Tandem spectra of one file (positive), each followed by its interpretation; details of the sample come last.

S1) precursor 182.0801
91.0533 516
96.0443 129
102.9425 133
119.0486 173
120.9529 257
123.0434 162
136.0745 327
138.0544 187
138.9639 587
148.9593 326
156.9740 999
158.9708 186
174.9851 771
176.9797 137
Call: C9H12NO3+; most likely C9H11NO3 as [M+H]+. No structure assigned. Much of the strong signal is not assigned to this ion. Eluted at 0.3 min.

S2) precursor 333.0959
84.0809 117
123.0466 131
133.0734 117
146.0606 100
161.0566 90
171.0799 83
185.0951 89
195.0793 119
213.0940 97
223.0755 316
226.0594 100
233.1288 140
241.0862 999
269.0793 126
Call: Precursor loses CH2O2 + H2O to 269.0793. Small ions: 84.0809 C5H10N+. Eluted at 3.0 min.

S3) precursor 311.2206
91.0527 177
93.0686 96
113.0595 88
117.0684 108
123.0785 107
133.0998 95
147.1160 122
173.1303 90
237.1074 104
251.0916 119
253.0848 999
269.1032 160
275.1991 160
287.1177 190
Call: Ion formula probably C18H31O4+. A better scan would help confirm this. Much of the strong signal is not assigned to this ion. Eluted at 4.7 min.

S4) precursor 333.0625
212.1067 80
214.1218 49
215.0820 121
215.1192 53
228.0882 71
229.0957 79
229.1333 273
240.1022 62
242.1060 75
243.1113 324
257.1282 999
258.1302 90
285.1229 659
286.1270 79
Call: The ion is C12H14N4NaO4S+. Another ion of the same compound would help confirm this. Much of the strong signal is not assigned to this ion. Eluted at 3.9 min.

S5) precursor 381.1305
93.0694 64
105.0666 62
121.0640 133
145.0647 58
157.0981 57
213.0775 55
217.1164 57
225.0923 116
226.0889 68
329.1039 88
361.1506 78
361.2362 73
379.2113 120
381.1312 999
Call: Ion formula probably C20H22NaO6+. A better scan would help confirm this. Eluted at 4.7 min.

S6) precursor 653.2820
136.0759 90 C8H10NO+
140.0690 269 C7H10NO2+
142.0856 502 C7H12NO2+
148.0748 474 C9H10NO+
164.0707 294
182.0791 697 C9H12NO3+
287.1395 999 C21H19O+
288.1430 160
305.1513 97 C21H21O2+
313.1164 79 C17H17N2O4+
321.1428 152 C16H21N2O5+
323.1606 165 C21H23O3+
329.1485 120
609.2859 122 C32H41N4O8+
Call: Ion formula probably C33H41N4O10+. (p = 0.52). Eluted at 3.1 min.

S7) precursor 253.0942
95.0467 63
119.0354 98
119.0474 117 C8H7O+
123.0417 132
123.0777 69
136.0602 520 C4H10NO4+
137.0443 999 C5H5N4O+
137.0991 61
138.0493 119
148.0729 68
152.0695 89 C8H10NO2+
162.0537 78 C9H8NO2+
164.0349 79
165.0563 69
Call: C10H13N4O4+; most likely C10H12N4O4 as [M+H]+. No structure assigned. A better scan would help confirm this. (p = 0.84). Eluted at 0.5 min.
Chance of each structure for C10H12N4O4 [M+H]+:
- Deoxyinosine, O=c1[nH]cnc2c1ncn2C1CC(O)C(CO)O1, p=13%
- something else, p=87%

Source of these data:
Sample origin: Ceratotherium simum simum
Instrument: maXis
Preparation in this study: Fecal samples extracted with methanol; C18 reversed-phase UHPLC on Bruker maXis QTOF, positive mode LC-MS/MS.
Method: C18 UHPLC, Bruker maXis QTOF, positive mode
Extract: methanol
Material: feces
Study: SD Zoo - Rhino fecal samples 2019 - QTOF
